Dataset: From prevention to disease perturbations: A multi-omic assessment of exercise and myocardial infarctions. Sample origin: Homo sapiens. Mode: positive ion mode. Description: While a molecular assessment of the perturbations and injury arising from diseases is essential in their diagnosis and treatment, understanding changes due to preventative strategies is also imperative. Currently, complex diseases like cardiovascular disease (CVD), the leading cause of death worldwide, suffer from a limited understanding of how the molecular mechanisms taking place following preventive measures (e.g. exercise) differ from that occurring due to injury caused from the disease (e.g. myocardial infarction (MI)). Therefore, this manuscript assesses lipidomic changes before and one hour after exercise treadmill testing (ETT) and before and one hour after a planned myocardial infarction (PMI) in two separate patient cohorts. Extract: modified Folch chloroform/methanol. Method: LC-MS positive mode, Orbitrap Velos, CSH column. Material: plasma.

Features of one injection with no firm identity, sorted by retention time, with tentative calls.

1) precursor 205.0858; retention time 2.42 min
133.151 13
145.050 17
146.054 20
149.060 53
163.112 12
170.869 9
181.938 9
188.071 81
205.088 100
Best ion formula, uncertain: C12H13O3+. A better scan would help confirm this.

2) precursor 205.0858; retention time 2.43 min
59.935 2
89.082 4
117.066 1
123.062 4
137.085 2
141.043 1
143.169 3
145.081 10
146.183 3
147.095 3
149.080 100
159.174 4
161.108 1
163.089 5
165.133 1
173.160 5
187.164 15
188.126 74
Best ion formula, uncertain: C12H13O3+. A better scan would help confirm this. Some main peaks are unassigned, so the spectrum may be mixed.

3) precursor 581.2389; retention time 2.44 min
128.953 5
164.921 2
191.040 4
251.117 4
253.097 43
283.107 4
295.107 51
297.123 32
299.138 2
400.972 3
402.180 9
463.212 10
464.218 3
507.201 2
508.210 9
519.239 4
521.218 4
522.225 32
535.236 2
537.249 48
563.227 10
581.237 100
Ion C33H33N4O6+, likely [M+H]+ of C33H32N4O6; structure open. Likely class: Tetrapyrroles and derivatives.
Fragment ions: 581.237 = C33H33N4O6+ (precursor) | 563.227 = C33H31N4O5+ loss of H2O | 537.249 = C32H33N4O4+ loss of CO2 | 521.218 = C31H29N4O4+ loss of C2H4O2 | 519.239 = C32H31N4O3+ loss of CH2O3 | 507.201 = C30H27N4O4+ loss of C3H6O2 | 402.180 = C24H24N3O3+ | 299.138 = C17H19N2O3+ | 297.123 = C17H17N2O3+ | 295.107 = C17H15N2O3+ | 283.107 = C16H15N2O3+ | 253.097 = C15H13N2O2+ | 251.117 = C16H15N2O+ | 191.040 = C4H7N4O5+

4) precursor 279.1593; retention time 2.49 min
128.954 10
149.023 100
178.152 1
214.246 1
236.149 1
Best ion formula, uncertain: C16H23O4+. A better scan would help confirm this.
Candidates for C16H22O4 [M+H]+, with the chance of each: Dibutyl phthalate, CCCCOC(=O)c1ccccc1C(=O)OCCCC 30% | Diisobutyl phthalate, CC(C)COC(=O)c1ccccc1C(=O)OCC(C)C 7% | MEHP, CCCCC(CC)COC(=O)c1ccccc1C(=O)O 5% | Octyl hydrogen phthalate, CCCCCCCCOC(=O)c1ccccc1C(=O)O 3% | none of these 55%
Fragment ions: 149.023 = C8H5O3+

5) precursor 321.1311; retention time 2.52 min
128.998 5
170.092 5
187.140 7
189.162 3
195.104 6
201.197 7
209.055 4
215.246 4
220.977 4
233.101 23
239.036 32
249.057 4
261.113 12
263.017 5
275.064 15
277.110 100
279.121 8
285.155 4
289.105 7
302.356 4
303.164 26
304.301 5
Best ion formula, uncertain: C17H21O6+. This spectrum alone may not be enough to confirm it. Some main peaks are unassigned, so the spectrum may be mixed.

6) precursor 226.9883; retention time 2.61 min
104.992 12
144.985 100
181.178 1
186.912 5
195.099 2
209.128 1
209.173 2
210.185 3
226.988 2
Reads as salt cluster ion (C4H7O5Na4+).

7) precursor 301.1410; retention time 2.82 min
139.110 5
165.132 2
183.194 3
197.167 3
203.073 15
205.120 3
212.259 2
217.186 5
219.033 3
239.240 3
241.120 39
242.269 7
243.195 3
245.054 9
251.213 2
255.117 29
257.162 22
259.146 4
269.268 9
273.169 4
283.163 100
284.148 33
Best ion formula, uncertain: C16H22NaO4+. Another ion of the same compound would help confirm this.

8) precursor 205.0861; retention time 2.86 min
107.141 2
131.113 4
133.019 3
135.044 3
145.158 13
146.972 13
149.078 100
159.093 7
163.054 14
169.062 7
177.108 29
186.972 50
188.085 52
Best ion formula, uncertain: C12H13O3+. A better scan would help confirm this. Some main peaks are unassigned, so the spectrum may be mixed.

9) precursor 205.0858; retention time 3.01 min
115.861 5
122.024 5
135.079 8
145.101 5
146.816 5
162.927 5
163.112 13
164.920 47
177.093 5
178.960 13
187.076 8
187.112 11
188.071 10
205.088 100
Precursor loses H2O to 187.076. Small ions: 145.101 C11H13+. Formula: undetermined. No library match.

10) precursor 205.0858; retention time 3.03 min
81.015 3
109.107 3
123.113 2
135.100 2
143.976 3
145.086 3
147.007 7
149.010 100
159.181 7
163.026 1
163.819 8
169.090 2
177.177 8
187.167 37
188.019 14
Best ion formula, uncertain: C12H13O3+. A better scan would help confirm this. Some main peaks are unassigned, so the spectrum may be mixed.

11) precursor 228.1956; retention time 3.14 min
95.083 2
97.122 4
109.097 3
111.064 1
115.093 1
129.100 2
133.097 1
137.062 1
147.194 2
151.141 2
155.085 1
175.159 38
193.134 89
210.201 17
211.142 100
Ion formula C13H26NO2+; adduct and structure open. A better scan would help confirm this. Some main peaks are unassigned, so the spectrum may be mixed.

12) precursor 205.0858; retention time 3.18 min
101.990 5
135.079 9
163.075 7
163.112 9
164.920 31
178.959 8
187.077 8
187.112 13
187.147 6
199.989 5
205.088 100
Precursor loses C2H2O to 163.075. Formula: undetermined. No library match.

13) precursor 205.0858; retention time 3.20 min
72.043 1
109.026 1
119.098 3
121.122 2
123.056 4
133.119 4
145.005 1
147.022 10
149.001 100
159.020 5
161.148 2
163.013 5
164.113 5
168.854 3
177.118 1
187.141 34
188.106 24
Best ion formula, uncertain: C12H13O3+. A better scan would help confirm this. Some main peaks are unassigned, so the spectrum may be mixed.

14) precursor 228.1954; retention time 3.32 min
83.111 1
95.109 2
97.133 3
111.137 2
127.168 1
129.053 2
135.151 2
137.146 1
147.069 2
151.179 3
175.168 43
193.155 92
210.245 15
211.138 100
Ion formula C13H26NO2+; adduct and structure open. A better scan would help confirm this.

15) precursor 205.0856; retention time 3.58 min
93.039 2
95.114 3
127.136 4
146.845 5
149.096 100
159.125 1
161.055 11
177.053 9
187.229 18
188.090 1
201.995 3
Best ion formula, uncertain: C12H13O3+. A better scan would help confirm this.
Fragment ions: 149.096 = C10H13O+ loss of C2O2

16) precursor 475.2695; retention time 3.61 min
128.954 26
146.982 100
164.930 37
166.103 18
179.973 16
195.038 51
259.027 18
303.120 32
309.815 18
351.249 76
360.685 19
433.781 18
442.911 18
Best ion formula, uncertain: C28H35N4O3+. A better scan would help confirm this.

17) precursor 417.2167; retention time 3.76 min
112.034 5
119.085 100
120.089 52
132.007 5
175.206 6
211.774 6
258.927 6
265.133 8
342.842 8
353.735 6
Small ions: 119.085 C9H11+. Candidate ion formulas, none certain: C26H29N2O3+ 0.38. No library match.

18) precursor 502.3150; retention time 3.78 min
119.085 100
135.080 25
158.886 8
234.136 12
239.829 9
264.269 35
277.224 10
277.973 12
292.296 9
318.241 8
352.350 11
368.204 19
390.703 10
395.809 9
Small ions: 135.080 C9H11O+, 119.085 C9H11+. Formula: undetermined. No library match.

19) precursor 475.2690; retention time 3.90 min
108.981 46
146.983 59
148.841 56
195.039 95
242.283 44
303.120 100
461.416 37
Best ion formula, uncertain: C28H35N4O3+. A better scan would help confirm this.

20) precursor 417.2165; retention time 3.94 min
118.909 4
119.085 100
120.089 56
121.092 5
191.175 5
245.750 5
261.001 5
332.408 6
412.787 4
Small ions: 119.085 C9H11+. Candidate ion formulas, none certain: C26H29N2O3+ 0.38. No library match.

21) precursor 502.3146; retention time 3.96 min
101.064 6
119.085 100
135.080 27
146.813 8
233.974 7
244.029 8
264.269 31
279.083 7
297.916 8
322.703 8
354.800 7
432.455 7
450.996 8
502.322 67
Candidate ion formulas, none certain: C29H44NO6+ 0.51. Under C29H44NO6+: fragment formulas: 264.269 C18H34N+, 135.080 C9H11O+, 119.085 C9H11+. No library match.

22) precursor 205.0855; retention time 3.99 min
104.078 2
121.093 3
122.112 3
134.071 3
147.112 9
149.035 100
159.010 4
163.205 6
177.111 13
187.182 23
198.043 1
Ion formula C12H13O3+; adduct and structure open. A better scan would help confirm this. Some main peaks are unassigned, so the spectrum may be mixed.
